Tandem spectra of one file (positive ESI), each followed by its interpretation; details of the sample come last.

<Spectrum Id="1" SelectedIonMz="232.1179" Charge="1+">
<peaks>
  <peak mz="85.0297" intensity="4"/>
  <peak mz="86.0612" intensity="2"/>
  <peak mz="86.0969" intensity="10" ann="C5H12N+"/>
  <peak mz="87.0446" intensity="100" ann="C4H7O2+"/>
  <peak mz="88.0484" intensity="3"/>
  <peak mz="97.0296" intensity="2"/>
  <peak mz="98.9767" intensity="6"/>
  <peak mz="101.0613" intensity="2"/>
  <peak mz="111.0450" intensity="2"/>
  <peak mz="116.9874" intensity="4"/>
  <peak mz="130.0877" intensity="5"/>
  <peak mz="136.0410" intensity="2"/>
  <peak mz="158.0829" intensity="4"/>
  <peak mz="158.9986" intensity="10"/>
  <peak mz="161.0230" intensity="2"/>
  <peak mz="164.0342" intensity="24"/>
  <peak mz="171.0678" intensity="6"/>
  <peak mz="172.0967" intensity="46" ann="C8H14NO3+ (C2H4O2 lost)"/>
  <peak mz="173.1027" intensity="5"/>
  <peak mz="177.0077" intensity="8"/>
  <peak mz="177.0573" intensity="6"/>
  <peak mz="188.0939" intensity="5"/>
</peaks>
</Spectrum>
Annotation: Tentative composition C10H18NO5+. A better scan would help confirm this. (p = 0.79). Elutes at 0.8 min.
Chance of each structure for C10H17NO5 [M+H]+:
  14% 2-[acetyl(2-acetyloxyethyl)amino]ethyl acetate, CC(=O)OCCN(CCOC(C)=O)C(C)=O
  86% not listed

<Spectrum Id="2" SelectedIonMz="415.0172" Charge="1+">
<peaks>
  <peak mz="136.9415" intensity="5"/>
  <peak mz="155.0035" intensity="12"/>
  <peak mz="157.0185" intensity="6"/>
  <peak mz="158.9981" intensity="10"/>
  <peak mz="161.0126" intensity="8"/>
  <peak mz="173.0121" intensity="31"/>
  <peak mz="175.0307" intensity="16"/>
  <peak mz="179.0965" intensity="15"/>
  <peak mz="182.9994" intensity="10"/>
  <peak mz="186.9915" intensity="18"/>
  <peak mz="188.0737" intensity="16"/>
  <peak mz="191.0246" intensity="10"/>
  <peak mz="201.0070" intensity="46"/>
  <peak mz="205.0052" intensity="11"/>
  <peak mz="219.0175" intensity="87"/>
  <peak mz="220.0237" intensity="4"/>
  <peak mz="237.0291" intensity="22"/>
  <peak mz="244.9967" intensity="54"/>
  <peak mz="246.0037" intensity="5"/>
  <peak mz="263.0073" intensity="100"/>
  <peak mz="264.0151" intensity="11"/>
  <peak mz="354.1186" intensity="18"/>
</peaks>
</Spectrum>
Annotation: Reads as metal adduct ion. (p = 0.69). Elutes at 0.8 min.

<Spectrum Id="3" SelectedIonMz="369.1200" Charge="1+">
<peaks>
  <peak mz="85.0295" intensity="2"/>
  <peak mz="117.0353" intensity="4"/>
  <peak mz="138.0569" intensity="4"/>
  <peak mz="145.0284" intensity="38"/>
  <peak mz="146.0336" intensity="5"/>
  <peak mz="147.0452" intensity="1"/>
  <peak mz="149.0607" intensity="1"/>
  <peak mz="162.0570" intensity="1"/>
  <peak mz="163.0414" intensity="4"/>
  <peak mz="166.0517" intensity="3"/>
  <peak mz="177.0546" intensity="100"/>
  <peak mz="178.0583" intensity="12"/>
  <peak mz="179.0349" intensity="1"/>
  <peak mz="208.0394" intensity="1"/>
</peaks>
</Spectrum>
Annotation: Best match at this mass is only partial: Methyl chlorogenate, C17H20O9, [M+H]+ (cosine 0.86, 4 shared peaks). Elutes at 0.8 min.

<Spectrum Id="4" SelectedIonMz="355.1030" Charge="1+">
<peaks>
  <peak mz="81.0349" intensity="3"/>
  <peak mz="85.0290" intensity="13" ann="C4H5O2+"/>
  <peak mz="87.0083" intensity="5" ann="C3H3O3+"/>
  <peak mz="97.0290" intensity="6" ann="C5H5O2+"/>
  <peak mz="99.0447" intensity="3"/>
  <peak mz="101.0614" intensity="2"/>
  <peak mz="105.0186" intensity="16" ann="C3H5O4+"/>
  <peak mz="109.0287" intensity="5" ann="C6H5O2+"/>
  <peak mz="127.0391" intensity="18" ann="C6H7O3+"/>
  <peak mz="135.0442" intensity="4"/>
  <peak mz="145.0285" intensity="7" ann="C9H5O2+"/>
  <peak mz="145.0516" intensity="4"/>
  <peak mz="147.0461" intensity="2"/>
  <peak mz="159.0313" intensity="2"/>
  <peak mz="163.0390" intensity="100" ann="C9H7O3+"/>
  <peak mz="164.0425" intensity="12"/>
  <peak mz="166.0520" intensity="2"/>
  <peak mz="181.0887" intensity="2"/>
  <peak mz="231.0501" intensity="6" ann="C9H11O7+"/>
  <peak mz="285.1022" intensity="2"/>
  <peak mz="303.1071" intensity="5"/>
  <peak mz="338.1296" intensity="2"/>
</peaks>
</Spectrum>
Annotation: Tentatively Chlorogenic Acid, O=C(C=Cc1ccc(O)c(O)c1)OC1CC(O)(C(=O)O)CC(O)C1O or a related isomer (C16H18O9, [M+H]+). Class: Cinnamic acids and derivatives. (p = 0.67). Elutes at 0.8 min.
Chance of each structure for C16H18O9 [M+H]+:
  44% Chlorogenic Acid, O=C(C=Cc1ccc(O)c(O)c1)OC1CC(O)(C(=O)O)CC(O)C1O
  22% 1-Caffeoylquinic acid, O=C(C=Cc1ccc(O)c(O)c1)OC1(C(=O)O)CC(O)C(O)C(O)C1
  9% Cryptochlorogenic acid, O=C(C=Cc1ccc(O)c(O)c1)OC1C(O)CC(O)(C(=O)O)CC1O
  4% O=C(C=Cc1ccc(O)c(O)c1)C1C(O)C(O)C(O)CC1(O)C(=O)O
  4% O=COC1(O)CC(O)C(O)C(OC(=O)C=Cc2ccc(O)c(O)c2)C1
  17% not listed

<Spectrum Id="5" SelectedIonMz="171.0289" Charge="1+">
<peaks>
  <peak mz="83.0498" intensity="6" ann="C5H7O+ (C2O4 lost)"/>
  <peak mz="83.0869" intensity="4"/>
  <peak mz="87.0446" intensity="92" ann="C4H7O2+ (C3O3 lost)"/>
  <peak mz="89.0715" intensity="22"/>
  <peak mz="90.9038" intensity="18"/>
  <peak mz="101.0602" intensity="6"/>
  <peak mz="111.0080" intensity="71" ann="C5H3O3+ (C2H4O2 lost)"/>
  <peak mz="111.0443" intensity="15"/>
  <peak mz="125.0236" intensity="20" ann="C6H5O3+ (CH2O2 lost)"/>
  <peak mz="125.9629" intensity="5"/>
  <peak mz="129.0184" intensity="18" ann="C5H5O4+ (C2H2O lost)"/>
  <peak mz="129.0549" intensity="9"/>
  <peak mz="130.9682" intensity="7"/>
  <peak mz="131.9316" intensity="21"/>
  <peak mz="139.0026" intensity="100"/>
  <peak mz="140.0063" intensity="8"/>
  <peak mz="148.9770" intensity="19"/>
  <peak mz="149.9404" intensity="76"/>
  <peak mz="153.0182" intensity="13" ann="C7H5O4+ (H2O lost)"/>
  <peak mz="155.0704" intensity="15"/>
  <peak mz="157.0132" intensity="13" ann="C6H5O5+ (CH2 lost)"/>
  <peak mz="167.9532" intensity="6"/>
</peaks>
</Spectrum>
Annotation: Ion C7H7O5+, likely [M+H]+ of C7H6O5; structure open. (p = 0.83). Elutes at 0.8 min.

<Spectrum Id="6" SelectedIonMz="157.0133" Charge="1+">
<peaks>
  <peak mz="90.9484" intensity="1"/>
  <peak mz="97.0081" intensity="5"/>
  <peak mz="106.9923" intensity="5"/>
  <peak mz="107.9510" intensity="1"/>
  <peak mz="110.0717" intensity="6"/>
  <peak mz="111.0080" intensity="100" ann="C5H3O3+ (CH2O2 lost)"/>
  <peak mz="112.0113" intensity="7"/>
  <peak mz="112.0760" intensity="34"/>
  <peak mz="114.0917" intensity="1"/>
  <peak mz="116.0709" intensity="13"/>
  <peak mz="125.0027" intensity="13"/>
  <peak mz="125.9614" intensity="2"/>
  <peak mz="128.9509" intensity="7"/>
  <peak mz="129.0184" intensity="22" ann="C5H5O4+ (CO lost)"/>
  <peak mz="130.0219" intensity="1"/>
  <peak mz="135.9455" intensity="4"/>
  <peak mz="139.0026" intensity="75"/>
  <peak mz="140.0060" intensity="6"/>
  <peak mz="140.0706" intensity="2"/>
  <peak mz="146.9613" intensity="6"/>
  <peak mz="153.9561" intensity="3"/>
  <peak mz="157.0132" intensity="6" ann="precursor"/>
</peaks>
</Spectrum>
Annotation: Composition C6H5O5+; not identified further. A better scan would help confirm this. (p = 0.98). Elutes at 0.8 min.
Chance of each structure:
  30% Citric acid, O=C(O)CC(O)(CC(=O)O)C(=O)O as [M+H-2H2O]+
  15% 2-(2,5-dioxofuran-3-yl)acetic acid, O=C(O)CC1=CC(=O)OC1=O as [M+H]+
  8% 2,6-dioxo-3H-pyran-5-carboxylic acid, O=C1CC=C(C(=O)O)C(=O)O1 as [M+H]+
  7% O=C1C=C(C(=O)O)CC(=O)O1 as [M+H]+
  3% 2-(3-hydroxy-5-oxofuran-2-ylidene)acetic acid, O=C(O)C=C1OC(=O)C=C1O as [M+H]+
  37% not listed

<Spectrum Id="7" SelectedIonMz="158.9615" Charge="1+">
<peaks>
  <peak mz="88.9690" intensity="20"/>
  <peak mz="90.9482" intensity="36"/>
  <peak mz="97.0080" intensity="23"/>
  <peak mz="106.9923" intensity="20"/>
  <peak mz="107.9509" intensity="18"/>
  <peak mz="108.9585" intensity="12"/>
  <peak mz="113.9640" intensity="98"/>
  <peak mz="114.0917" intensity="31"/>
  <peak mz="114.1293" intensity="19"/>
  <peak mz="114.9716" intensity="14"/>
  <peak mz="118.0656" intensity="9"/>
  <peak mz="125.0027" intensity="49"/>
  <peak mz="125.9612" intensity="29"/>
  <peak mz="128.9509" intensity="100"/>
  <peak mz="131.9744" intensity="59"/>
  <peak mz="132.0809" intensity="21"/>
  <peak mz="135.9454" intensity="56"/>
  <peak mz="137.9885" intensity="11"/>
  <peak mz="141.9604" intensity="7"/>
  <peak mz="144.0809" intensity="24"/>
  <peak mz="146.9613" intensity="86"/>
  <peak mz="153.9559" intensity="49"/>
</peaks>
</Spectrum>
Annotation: Reads as inorganic or metal-containing ion. (p = 0.80). Elutes at 0.9 min.

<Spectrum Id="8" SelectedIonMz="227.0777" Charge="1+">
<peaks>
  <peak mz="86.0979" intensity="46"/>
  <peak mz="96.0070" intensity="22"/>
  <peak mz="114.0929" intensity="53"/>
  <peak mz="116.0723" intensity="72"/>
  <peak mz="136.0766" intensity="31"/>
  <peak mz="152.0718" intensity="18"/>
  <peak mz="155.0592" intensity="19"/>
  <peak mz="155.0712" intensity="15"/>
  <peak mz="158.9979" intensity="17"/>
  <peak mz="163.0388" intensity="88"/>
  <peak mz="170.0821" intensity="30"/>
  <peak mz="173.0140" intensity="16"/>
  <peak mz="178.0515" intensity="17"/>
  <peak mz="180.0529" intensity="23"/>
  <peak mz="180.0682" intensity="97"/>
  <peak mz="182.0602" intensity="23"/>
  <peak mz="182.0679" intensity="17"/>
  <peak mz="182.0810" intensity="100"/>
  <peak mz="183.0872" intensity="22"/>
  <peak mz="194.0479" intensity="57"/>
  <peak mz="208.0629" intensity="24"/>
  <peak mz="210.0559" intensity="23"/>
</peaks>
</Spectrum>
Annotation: Not annotated. Elutes at 0.9 min.

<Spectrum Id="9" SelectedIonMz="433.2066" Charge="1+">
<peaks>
  <peak mz="83.0506" intensity="7"/>
  <peak mz="85.0296" intensity="3"/>
  <peak mz="111.0457" intensity="13"/>
  <peak mz="127.0766" intensity="3"/>
  <peak mz="129.0555" intensity="3"/>
  <peak mz="155.0702" intensity="100" ann="C8H11O3+"/>
  <peak mz="156.0759" intensity="13"/>
  <peak mz="164.0357" intensity="6"/>
  <peak mz="173.0810" intensity="22" ann="C8H13O4+"/>
  <peak mz="198.0241" intensity="2"/>
  <peak mz="217.1105" intensity="15"/>
  <peak mz="218.1130" intensity="2"/>
  <peak mz="252.9606" intensity="9"/>
  <peak mz="253.9778" intensity="2"/>
  <peak mz="261.1336" intensity="2"/>
  <peak mz="267.7605" intensity="2"/>
  <peak mz="271.0637" intensity="2"/>
  <peak mz="366.0840" intensity="3"/>
  <peak mz="380.0128" intensity="3"/>
  <peak mz="389.1881" intensity="10"/>
  <peak mz="398.0247" intensity="10"/>
  <peak mz="433.2070" intensity="37" ann="precursor"/>
</peaks>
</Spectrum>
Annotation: [2M+H]+ of C10H16O5; best candidate, uncertain: Lactone G (AA-DEG), O=C1CCCCC(=O)OCCOCCO1. Another ion of the same compound would help confirm this. (p = 0.60). Elutes at 0.9 min.

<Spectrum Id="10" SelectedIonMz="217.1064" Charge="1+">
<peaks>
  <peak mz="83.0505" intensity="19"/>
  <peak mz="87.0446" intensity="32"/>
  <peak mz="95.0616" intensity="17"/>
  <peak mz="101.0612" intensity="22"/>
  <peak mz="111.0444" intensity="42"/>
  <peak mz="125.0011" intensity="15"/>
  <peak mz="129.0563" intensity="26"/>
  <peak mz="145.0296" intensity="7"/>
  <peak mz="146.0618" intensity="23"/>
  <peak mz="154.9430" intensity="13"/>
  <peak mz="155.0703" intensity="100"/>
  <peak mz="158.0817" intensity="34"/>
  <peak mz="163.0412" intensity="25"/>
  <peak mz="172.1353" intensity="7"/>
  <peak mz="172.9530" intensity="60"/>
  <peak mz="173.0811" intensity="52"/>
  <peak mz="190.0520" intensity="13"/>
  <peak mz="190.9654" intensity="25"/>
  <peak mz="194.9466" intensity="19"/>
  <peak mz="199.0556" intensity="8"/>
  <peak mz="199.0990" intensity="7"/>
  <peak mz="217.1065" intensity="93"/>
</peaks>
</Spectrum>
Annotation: Tentative composition C10H17O5+. A better scan would help confirm this. Elutes at 0.7 min.

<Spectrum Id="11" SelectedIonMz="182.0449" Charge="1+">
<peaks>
  <peak mz="81.0341" intensity="3"/>
  <peak mz="86.0971" intensity="2"/>
  <peak mz="90.9480" intensity="2"/>
  <peak mz="91.0547" intensity="1"/>
  <peak mz="108.0446" intensity="2"/>
  <peak mz="113.9640" intensity="28"/>
  <peak mz="119.0493" intensity="3"/>
  <peak mz="123.0442" intensity="6" ann="C7H7O2+ (CHNO2 lost)"/>
  <peak mz="124.9999" intensity="1"/>
  <peak mz="131.9743" intensity="13"/>
  <peak mz="136.0394" intensity="79" ann="C7H6NO2+ (CH2O2 lost)"/>
  <peak mz="136.0756" intensity="14"/>
  <peak mz="137.0428" intensity="8"/>
  <peak mz="137.0791" intensity="1"/>
  <peak mz="141.9585" intensity="5"/>
  <peak mz="147.0438" intensity="3"/>
  <peak mz="155.9746" intensity="2"/>
  <peak mz="159.9691" intensity="7"/>
  <peak mz="164.0342" intensity="100" ann="C8H6NO3+ (H2O lost)"/>
  <peak mz="165.0376" intensity="10"/>
  <peak mz="165.0545" intensity="7"/>
  <peak mz="182.0449" intensity="5" ann="precursor"/>
</peaks>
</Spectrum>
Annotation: [M+H]+ of C8H7NO4, probably DIBOA, O=C1C(O)Oc2ccccc2N1O. (p = 0.75). Elutes at 0.8 min.
Chance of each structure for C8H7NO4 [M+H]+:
  75% DIBOA, O=C1C(O)Oc2ccccc2N1O
  4% O=C1Nc2ccc(O)cc2OC1O
  21% not listed

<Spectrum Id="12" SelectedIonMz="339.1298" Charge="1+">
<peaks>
  <peak mz="81.0343" intensity="20" ann="C5H5O+"/>
  <peak mz="85.0290" intensity="82" ann="C4H5O2+"/>
  <peak mz="86.0330" intensity="3"/>
  <peak mz="87.0092" intensity="38"/>
  <peak mz="97.0299" intensity="19"/>
  <peak mz="98.0335" intensity="3"/>
  <peak mz="99.0457" intensity="13"/>
  <peak mz="101.0613" intensity="14"/>
  <peak mz="105.0187" intensity="70" ann="C3H5O4+"/>
  <peak mz="109.0301" intensity="31"/>
  <peak mz="127.0391" intensity="100" ann="C6H7O3+"/>
  <peak mz="128.0436" intensity="4"/>
  <peak mz="145.0515" intensity="17"/>
  <peak mz="147.0461" intensity="19"/>
  <peak mz="150.0568" intensity="5"/>
  <peak mz="159.0298" intensity="5" ann="C6H7O5+"/>
  <peak mz="181.0877" intensity="3"/>
  <peak mz="188.9266" intensity="9"/>
  <peak mz="213.0426" intensity="3"/>
  <peak mz="231.0540" intensity="17"/>
  <peak mz="232.0561" intensity="3"/>
  <peak mz="334.8060" intensity="3"/>
</peaks>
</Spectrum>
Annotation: Tentative composition C13H23O10+. Another ion of the same compound would help confirm this. (p = 0.74). Elutes at 0.8 min.

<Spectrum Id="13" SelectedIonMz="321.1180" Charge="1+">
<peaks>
  <peak mz="81.0341" intensity="49" ann="C5H5O+"/>
  <peak mz="85.0290" intensity="48" ann="C4H5O2+"/>
  <peak mz="87.0091" intensity="14"/>
  <peak mz="97.0289" intensity="38" ann="C5H5O2+"/>
  <peak mz="99.0445" intensity="29" ann="C5H7O2+"/>
  <peak mz="101.0602" intensity="68" ann="C5H9O2+"/>
  <peak mz="105.0193" intensity="5" ann="C3H5O4+"/>
  <peak mz="109.0288" intensity="56" ann="C6H5O2+"/>
  <peak mz="111.0454" intensity="9"/>
  <peak mz="127.0391" intensity="100" ann="C6H7O3+"/>
  <peak mz="128.0436" intensity="6"/>
  <peak mz="155.0711" intensity="4"/>
  <peak mz="181.0880" intensity="5"/>
  <peak mz="189.0419" intensity="3"/>
  <peak mz="199.0983" intensity="8"/>
  <peak mz="213.0429" intensity="13"/>
  <peak mz="217.1095" intensity="4"/>
  <peak mz="231.0536" intensity="17"/>
  <peak mz="258.1374" intensity="4"/>
  <peak mz="285.0994" intensity="5"/>
  <peak mz="303.1125" intensity="4"/>
  <peak mz="304.1420" intensity="6"/>
</peaks>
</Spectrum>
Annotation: Ion C13H21O9+, likely [M+H]+ of C13H20O9; structure open. (p = 0.81). Elutes at 0.8 min.

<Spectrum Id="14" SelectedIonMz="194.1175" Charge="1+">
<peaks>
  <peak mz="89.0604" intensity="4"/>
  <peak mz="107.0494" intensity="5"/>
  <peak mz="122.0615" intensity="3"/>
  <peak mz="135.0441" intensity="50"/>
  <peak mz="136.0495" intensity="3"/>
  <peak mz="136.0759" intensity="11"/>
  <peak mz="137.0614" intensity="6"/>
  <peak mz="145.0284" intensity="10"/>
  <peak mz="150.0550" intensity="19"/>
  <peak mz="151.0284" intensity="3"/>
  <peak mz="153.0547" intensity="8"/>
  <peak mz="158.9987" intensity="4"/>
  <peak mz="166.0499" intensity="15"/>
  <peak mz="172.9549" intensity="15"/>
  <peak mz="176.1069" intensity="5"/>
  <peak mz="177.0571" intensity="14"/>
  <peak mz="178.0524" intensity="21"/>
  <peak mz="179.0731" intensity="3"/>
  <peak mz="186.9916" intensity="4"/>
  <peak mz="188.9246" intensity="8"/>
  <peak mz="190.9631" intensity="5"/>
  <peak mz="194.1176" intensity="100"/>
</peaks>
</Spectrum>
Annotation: Tentative composition C11H16NO2+. Elutes at 0.7 min.

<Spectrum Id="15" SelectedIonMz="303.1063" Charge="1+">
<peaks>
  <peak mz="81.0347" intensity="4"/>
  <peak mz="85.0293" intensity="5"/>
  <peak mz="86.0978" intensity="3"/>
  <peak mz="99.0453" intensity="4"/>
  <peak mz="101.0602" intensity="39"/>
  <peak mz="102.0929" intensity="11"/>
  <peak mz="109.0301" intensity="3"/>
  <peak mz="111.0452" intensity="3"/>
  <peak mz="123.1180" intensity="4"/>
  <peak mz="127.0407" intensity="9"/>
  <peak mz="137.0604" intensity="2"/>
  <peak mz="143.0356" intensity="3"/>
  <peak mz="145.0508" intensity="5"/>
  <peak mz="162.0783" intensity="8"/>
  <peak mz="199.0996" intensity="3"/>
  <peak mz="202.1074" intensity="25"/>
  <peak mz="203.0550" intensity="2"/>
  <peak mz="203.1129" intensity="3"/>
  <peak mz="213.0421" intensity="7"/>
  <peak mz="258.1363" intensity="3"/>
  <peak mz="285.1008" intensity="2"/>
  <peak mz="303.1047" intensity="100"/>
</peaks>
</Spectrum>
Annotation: Small ions: 101.0602 C5H9O2+, 85.0293 C4H5O2+. Elutes at 0.7 min.

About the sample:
Organism or sample type: Zea mays
Instrument: Q-Exactive
Sample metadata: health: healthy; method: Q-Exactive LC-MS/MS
Study: 3D-Maize I
Keywords: Maize, Metabolomics, LC-MS/MS
